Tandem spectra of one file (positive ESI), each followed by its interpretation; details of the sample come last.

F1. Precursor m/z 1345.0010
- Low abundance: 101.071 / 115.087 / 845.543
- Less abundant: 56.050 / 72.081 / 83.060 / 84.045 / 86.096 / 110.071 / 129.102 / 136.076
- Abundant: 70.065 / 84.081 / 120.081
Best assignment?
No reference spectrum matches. No confident formula. Small ions: 136.076 C8H10NO+, 129.102 C6H13N2O+, 120.081 C8H10N+, 115.087 C5H11N2O+, 110.071 C5H8N3+, 101.071 C4H9N2O+, 86.096 C5H12N+, 84.081 C5H10N+, 84.045 C4H6NO+, 83.060 C4H7N2+, 72.081 C4H10N+, 70.065 C4H8N+, 56.050 C3H6N+. RT = 406 s

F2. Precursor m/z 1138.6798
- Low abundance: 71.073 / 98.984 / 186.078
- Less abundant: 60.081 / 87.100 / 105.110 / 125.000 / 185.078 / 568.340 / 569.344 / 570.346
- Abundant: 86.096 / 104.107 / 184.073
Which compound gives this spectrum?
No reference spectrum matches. No confident formula. Small ions: 104.107 C5H14NO+, 86.096 C5H12N+, 60.081 C3H10N+. RT = 438 s

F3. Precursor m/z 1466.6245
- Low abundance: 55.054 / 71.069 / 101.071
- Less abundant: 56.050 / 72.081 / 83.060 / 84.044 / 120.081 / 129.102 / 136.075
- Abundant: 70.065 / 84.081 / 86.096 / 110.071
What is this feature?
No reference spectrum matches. No confident formula. Small ions: 136.075 C8H10NO+, 129.102 C6H13N2O+, 120.081 C8H10N+, 110.071 C5H8N3+, 101.071 C4H9N2O+, 86.096 C5H12N+, 84.081 C5H10N+, 84.044 C4H6NO+, 83.060 C4H7N2+, 72.081 C4H10N+, 70.065 C4H8N+, 56.050 C3H6N+, 55.054 C4H7+. RT = 333 s

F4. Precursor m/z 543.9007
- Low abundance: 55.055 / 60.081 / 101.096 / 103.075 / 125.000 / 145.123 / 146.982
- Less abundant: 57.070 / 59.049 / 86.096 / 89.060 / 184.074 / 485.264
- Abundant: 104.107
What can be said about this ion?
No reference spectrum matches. No confident formula. Small ions: 145.123 C8H17O2+, 104.107 C5H14NO+, 103.075 C5H11O2+, 101.096 C6H13O+, 89.060 C4H9O2+, 86.096 C5H12N+, 60.081 C3H10N+, 59.049 C3H7O+, 57.070 C4H9+, 55.055 C4H7+. RT = 467 s

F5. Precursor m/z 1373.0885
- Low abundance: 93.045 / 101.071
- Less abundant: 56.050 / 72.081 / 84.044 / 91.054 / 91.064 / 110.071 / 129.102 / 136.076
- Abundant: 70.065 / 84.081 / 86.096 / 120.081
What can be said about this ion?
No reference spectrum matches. No confident formula. Small ions: 136.076 C8H10NO+, 129.102 C6H13N2O+, 120.081 C8H10N+, 110.071 C5H8N3+, 101.071 C4H9N2O+, 93.045 C5H5N2+, 91.054 C7H7+, 86.096 C5H12N+, 84.081 C5H10N+, 84.044 C4H6NO+, 72.081 C4H10N+, 70.065 C4H8N+, 56.050 C3H6N+. RT = 360 s

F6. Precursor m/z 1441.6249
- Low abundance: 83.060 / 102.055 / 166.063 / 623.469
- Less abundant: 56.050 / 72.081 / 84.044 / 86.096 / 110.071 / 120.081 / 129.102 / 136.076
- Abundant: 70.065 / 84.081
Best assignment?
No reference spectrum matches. No confident formula. Small ions: 136.076 C8H10NO+, 129.102 C6H13N2O+, 120.081 C8H10N+, 110.071 C5H8N3+, 102.055 C4H8NO2+, 86.096 C5H12N+, 84.081 C5H10N+, 84.044 C4H6NO+, 83.060 C4H7N2+, 72.081 C4H10N+, 70.065 C4H8N+, 56.050 C3H6N+. RT = 342 s

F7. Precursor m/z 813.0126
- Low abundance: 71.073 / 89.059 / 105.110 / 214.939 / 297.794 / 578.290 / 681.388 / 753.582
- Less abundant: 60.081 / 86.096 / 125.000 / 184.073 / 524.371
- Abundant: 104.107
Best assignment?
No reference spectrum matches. No confident formula. Small ions: 104.107 C5H14NO+, 86.096 C5H12N+, 60.081 C3H10N+. RT = 493 s

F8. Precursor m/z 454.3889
- Low abundance: 60.081 [C3H10N+] / 67.054 [C5H7+] / 69.070 [C5H9+] / 81.070 [C6H9+] / 83.085 [C6H11+] / 85.101 [C6H13+] / 109.101 [C8H13+]
- Less abundant: 57.034 [C3H5O+] / 57.070 [C4H9+] / 71.086 [C5H11+] / 95.085 [C7H11+]
- Abundant: 85.028 [C4H5O2+] / 313.274 [C19H37O3+ loss of C8H15NO] / 454.389 [precursor]
Best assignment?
Ion formula C27H52NO4+; adduct and structure open. Likely class: Fatty Acyls. A better scan would help confirm this. (p = 0.93). RT = 445 s

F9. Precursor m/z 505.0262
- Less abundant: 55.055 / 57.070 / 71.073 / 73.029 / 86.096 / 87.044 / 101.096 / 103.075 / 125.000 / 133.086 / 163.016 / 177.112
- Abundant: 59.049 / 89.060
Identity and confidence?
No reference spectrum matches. No confident formula. Small ions: 133.086 C6H13O3+, 103.075 C5H11O2+, 101.096 C6H13O+, 89.060 C4H9O2+, 87.044 C4H7O2+, 86.096 C5H12N+, 73.029 C3H5O2+, 59.049 C3H7O+, 57.070 C4H9+, 55.055 C4H7+. RT = 463 s

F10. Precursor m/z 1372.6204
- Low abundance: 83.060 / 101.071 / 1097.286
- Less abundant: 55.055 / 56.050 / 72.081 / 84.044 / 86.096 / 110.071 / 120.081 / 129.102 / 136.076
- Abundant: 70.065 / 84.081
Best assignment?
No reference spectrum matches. No confident formula. Small ions: 136.076 C8H10NO+, 129.102 C6H13N2O+, 120.081 C8H10N+, 110.071 C5H8N3+, 101.071 C4H9N2O+, 86.096 C5H12N+, 84.081 C5H10N+, 84.044 C4H6NO+, 83.060 C4H7N2+, 72.081 C4H10N+, 70.065 C4H8N+, 56.050 C3H6N+, 55.055 C4H7+. RT = 384 s

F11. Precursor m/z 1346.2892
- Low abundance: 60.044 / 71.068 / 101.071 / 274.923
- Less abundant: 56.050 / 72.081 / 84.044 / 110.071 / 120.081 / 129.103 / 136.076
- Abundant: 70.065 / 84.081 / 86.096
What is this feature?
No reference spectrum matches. No confident formula. Small ions: 136.076 C8H10NO+, 129.103 C6H13N2O+, 120.081 C8H10N+, 110.071 C5H8N3+, 101.071 C4H9N2O+, 86.096 C5H12N+, 84.081 C5H10N+, 84.044 C4H6NO+, 72.081 C4H10N+, 70.065 C4H8N+, 60.044 C2H6NO+, 56.050 C3H6N+. RT = 339 s

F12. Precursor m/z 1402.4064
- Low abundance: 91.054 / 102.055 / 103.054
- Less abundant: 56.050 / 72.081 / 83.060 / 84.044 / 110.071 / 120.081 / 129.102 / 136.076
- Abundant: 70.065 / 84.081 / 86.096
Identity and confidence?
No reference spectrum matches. No confident formula. Small ions: 136.076 C8H10NO+, 129.102 C6H13N2O+, 120.081 C8H10N+, 110.071 C5H8N3+, 103.054 C8H7+, 102.055 C4H8NO2+, 91.054 C7H7+, 86.096 C5H12N+, 84.081 C5H10N+, 84.044 C4H6NO+, 83.060 C4H7N2+, 72.081 C4H10N+, 70.065 C4H8N+, 56.050 C3H6N+. RT = 411 s

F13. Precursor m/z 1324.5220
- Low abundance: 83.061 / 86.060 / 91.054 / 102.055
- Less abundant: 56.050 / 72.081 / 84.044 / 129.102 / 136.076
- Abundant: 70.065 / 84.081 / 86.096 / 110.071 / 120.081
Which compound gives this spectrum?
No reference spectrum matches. No confident formula. Small ions: 136.076 C8H10NO+, 129.102 C6H13N2O+, 120.081 C8H10N+, 110.071 C5H8N3+, 102.055 C4H8NO2+, 91.054 C7H7+, 86.096 C5H12N+, 86.060 C4H8NO+, 84.081 C5H10N+, 84.044 C4H6NO+, 83.061 C4H7N2+, 72.081 C4H10N+, 70.065 C4H8N+, 56.050 C3H6N+. RT = 333 s

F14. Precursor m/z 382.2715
- Low abundance: 59.049 [C3H7O+] / 97.101 [C7H13+] / 172.080 / 369.843
- Less abundant: 55.055 [C4H7+] / 57.070 [C4H9+] / 67.054 [C5H7+] / 69.070 [C5H9+] / 81.070 [C6H9+] / 91.062 / 95.086 [C7H11+] / 266.283 / 382.271 [precursor]
- Abundant: 284.294 [C18H38NO+ loss of H3PO4]
Annotation?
Probably SPBP 18:0;O2, C18H40NO5P, as [M+H]+. (p = 0.84). RT = 424 s

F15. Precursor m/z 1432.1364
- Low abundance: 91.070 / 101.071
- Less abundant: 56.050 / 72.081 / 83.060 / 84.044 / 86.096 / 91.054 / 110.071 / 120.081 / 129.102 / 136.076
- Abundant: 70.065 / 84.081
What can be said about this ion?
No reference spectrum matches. No confident formula. Small ions: 136.076 C8H10NO+, 129.102 C6H13N2O+, 120.081 C8H10N+, 110.071 C5H8N3+, 101.071 C4H9N2O+, 91.054 C7H7+, 86.096 C5H12N+, 84.081 C5H10N+, 84.044 C4H6NO+, 83.060 C4H7N2+, 72.081 C4H10N+, 70.065 C4H8N+, 56.050 C3H6N+. RT = 337 s

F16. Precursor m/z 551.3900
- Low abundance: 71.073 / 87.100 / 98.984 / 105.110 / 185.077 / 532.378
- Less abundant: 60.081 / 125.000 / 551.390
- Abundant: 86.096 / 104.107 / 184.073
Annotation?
Lipid LPC 20:1 (C28H56NO7P, [M+H]+); chains and positions are not fixed. What was isolated is the M+1 isotope of that ion. (p = 0.92). RT = 495 s

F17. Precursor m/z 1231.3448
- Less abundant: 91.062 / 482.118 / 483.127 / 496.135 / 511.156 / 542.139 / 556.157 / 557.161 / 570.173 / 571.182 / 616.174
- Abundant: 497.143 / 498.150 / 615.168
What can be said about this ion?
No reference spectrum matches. No confident formula. RT = 368 s

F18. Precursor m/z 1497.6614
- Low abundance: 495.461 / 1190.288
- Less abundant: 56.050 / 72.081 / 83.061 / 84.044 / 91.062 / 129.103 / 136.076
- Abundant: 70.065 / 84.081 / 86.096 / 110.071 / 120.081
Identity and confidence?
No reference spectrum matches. No confident formula. Small ions: 136.076 C8H10NO+, 129.103 C6H13N2O+, 120.081 C8H10N+, 110.071 C5H8N3+, 86.096 C5H12N+, 84.081 C5H10N+, 84.044 C4H6NO+, 83.061 C4H7N2+, 72.081 C4H10N+, 70.065 C4H8N+, 56.050 C3H6N+. RT = 385 s

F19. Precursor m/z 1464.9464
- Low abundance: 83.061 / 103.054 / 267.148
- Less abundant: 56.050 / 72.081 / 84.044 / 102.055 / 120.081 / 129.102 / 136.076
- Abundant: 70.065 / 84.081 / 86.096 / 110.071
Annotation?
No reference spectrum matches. No confident formula. Small ions: 136.076 C8H10NO+, 129.102 C6H13N2O+, 120.081 C8H10N+, 110.071 C5H8N3+, 103.054 C8H7+, 102.055 C4H8NO2+, 86.096 C5H12N+, 84.081 C5H10N+, 84.044 C4H6NO+, 83.061 C4H7N2+, 72.081 C4H10N+, 70.065 C4H8N+, 56.050 C3H6N+. RT = 404 s

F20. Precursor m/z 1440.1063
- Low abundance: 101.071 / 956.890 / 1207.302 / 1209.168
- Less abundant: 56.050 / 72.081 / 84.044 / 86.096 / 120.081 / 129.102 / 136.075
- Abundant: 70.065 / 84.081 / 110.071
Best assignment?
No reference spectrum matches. No confident formula. Small ions: 136.075 C8H10NO+, 129.102 C6H13N2O+, 120.081 C8H10N+, 110.071 C5H8N3+, 101.071 C4H9N2O+, 86.096 C5H12N+, 84.081 C5H10N+, 84.044 C4H6NO+, 72.081 C4H10N+, 70.065 C4H8N+, 56.050 C3H6N+. RT = 346 s

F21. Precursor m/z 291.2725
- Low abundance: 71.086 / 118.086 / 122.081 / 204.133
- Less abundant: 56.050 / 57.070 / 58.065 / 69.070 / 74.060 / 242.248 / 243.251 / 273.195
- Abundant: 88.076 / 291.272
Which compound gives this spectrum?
C16H36NO3+; most likely C16H35NO3 as [M+H]+. No structure assigned. What was isolated is the M+1 isotope of that ion. (p = 0.72). RT = 355 s

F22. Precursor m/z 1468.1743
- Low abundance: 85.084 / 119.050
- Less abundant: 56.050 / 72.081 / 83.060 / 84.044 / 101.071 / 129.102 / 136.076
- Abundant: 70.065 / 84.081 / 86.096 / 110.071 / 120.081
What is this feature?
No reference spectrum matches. No confident formula. Small ions: 136.076 C8H10NO+, 129.102 C6H13N2O+, 120.081 C8H10N+, 110.071 C5H8N3+, 101.071 C4H9N2O+, 86.096 C5H12N+, 84.081 C5H10N+, 84.044 C4H6NO+, 83.060 C4H7N2+, 72.081 C4H10N+, 70.065 C4H8N+, 56.050 C3H6N+. RT = 340 s

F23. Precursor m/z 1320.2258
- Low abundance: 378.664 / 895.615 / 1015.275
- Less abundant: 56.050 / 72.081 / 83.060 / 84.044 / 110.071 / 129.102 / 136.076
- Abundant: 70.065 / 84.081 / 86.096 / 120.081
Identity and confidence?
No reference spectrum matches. No confident formula. Small ions: 136.076 C8H10NO+, 129.102 C6H13N2O+, 120.081 C8H10N+, 110.071 C5H8N3+, 86.096 C5H12N+, 84.081 C5H10N+, 84.044 C4H6NO+, 83.060 C4H7N2+, 72.081 C4H10N+, 70.065 C4H8N+, 56.050 C3H6N+. RT = 392 s

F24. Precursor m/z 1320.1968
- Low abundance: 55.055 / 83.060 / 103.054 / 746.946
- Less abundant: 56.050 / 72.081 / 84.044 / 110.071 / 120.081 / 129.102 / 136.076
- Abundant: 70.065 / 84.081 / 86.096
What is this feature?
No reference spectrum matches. No confident formula. Small ions: 136.076 C8H10NO+, 129.102 C6H13N2O+, 120.081 C8H10N+, 110.071 C5H8N3+, 103.054 C8H7+, 86.096 C5H12N+, 84.081 C5H10N+, 84.044 C4H6NO+, 83.060 C4H7N2+, 72.081 C4H10N+, 70.065 C4H8N+, 56.050 C3H6N+, 55.055 C4H7+. RT = 358 s

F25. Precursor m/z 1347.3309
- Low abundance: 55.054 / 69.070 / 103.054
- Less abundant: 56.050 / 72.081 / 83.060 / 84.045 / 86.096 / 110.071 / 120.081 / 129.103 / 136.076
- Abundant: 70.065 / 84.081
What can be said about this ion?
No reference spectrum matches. No confident formula. Small ions: 136.076 C8H10NO+, 129.103 C6H13N2O+, 120.081 C8H10N+, 110.071 C5H8N3+, 103.054 C8H7+, 86.096 C5H12N+, 84.081 C5H10N+, 84.045 C4H6NO+, 83.060 C4H7N2+, 72.081 C4H10N+, 70.065 C4H8N+, 69.070 C5H9+, 56.050 C3H6N+, 55.054 C4H7+. RT = 394 s

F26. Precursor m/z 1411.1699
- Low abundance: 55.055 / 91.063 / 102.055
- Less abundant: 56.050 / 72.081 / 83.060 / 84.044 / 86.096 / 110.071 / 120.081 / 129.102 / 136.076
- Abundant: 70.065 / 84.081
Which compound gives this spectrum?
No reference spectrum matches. No confident formula. Small ions: 136.076 C8H10NO+, 129.102 C6H13N2O+, 120.081 C8H10N+, 110.071 C5H8N3+, 102.055 C4H8NO2+, 86.096 C5H12N+, 84.081 C5H10N+, 84.044 C4H6NO+, 83.060 C4H7N2+, 72.081 C4H10N+, 70.065 C4H8N+, 56.050 C3H6N+, 55.055 C4H7+. RT = 339 s

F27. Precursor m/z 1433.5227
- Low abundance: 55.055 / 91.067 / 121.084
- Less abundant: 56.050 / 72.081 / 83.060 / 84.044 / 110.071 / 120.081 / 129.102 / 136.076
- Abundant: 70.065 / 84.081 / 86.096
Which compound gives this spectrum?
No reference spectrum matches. No confident formula. Small ions: 136.076 C8H10NO+, 129.102 C6H13N2O+, 120.081 C8H10N+, 110.071 C5H8N3+, 86.096 C5H12N+, 84.081 C5H10N+, 84.044 C4H6NO+, 83.060 C4H7N2+, 72.081 C4H10N+, 70.065 C4H8N+, 56.050 C3H6N+, 55.055 C4H7+. RT = 363 s

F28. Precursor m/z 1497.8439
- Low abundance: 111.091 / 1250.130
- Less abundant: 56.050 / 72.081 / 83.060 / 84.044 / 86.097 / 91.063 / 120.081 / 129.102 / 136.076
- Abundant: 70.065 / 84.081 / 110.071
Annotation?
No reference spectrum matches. No confident formula. Small ions: 136.076 C8H10NO+, 129.102 C6H13N2O+, 120.081 C8H10N+, 111.091 C6H11N2+, 110.071 C5H8N3+, 86.097 C5H12N+, 84.081 C5H10N+, 84.044 C4H6NO+, 83.060 C4H7N2+, 72.081 C4H10N+, 70.065 C4H8N+, 56.050 C3H6N+. RT = 393 s

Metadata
Source: Mus musculus
MS platform: Q Exactive
Material: blood serum
Extract: 70% methanol
Dataset: BAAT knockout mouse metabolome
Accession: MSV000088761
